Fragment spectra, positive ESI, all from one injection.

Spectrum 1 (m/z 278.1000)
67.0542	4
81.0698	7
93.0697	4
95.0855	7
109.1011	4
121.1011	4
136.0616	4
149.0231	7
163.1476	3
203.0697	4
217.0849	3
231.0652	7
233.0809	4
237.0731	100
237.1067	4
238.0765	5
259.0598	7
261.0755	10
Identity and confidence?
By mass alone: 95.0855 C7H11+, 81.0698 C6H9+. Formula candidates: C12H17NNaO5+ (score 0.09, explains 57%); C18H16NS+ (score 0.09, explains 48%). It comes off at 55 s.

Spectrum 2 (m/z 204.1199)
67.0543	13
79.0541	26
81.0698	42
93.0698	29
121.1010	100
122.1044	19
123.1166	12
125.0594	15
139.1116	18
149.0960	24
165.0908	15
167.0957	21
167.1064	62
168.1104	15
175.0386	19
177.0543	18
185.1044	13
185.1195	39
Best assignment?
No annotation. It comes off at 101 s.

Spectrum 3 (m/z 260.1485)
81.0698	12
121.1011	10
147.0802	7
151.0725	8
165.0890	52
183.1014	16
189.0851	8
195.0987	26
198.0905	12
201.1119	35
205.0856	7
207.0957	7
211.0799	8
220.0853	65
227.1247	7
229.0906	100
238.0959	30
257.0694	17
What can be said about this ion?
Tentative composition C12H22NO5+. Another ion of the same compound would help confirm this. Some main peaks are unassigned, so the spectrum may be mixed. It comes off at 93 s.

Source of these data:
Sample origin: Alternaria
Instrument: Q Exactive
This injection: extract: ethyl acetate; method: C18 reverse phase, positive ESI, Q Exactive; material: fungal culture extract; time: 3 weeks
Dataset: Chemical and Genetic Fungal Diversity
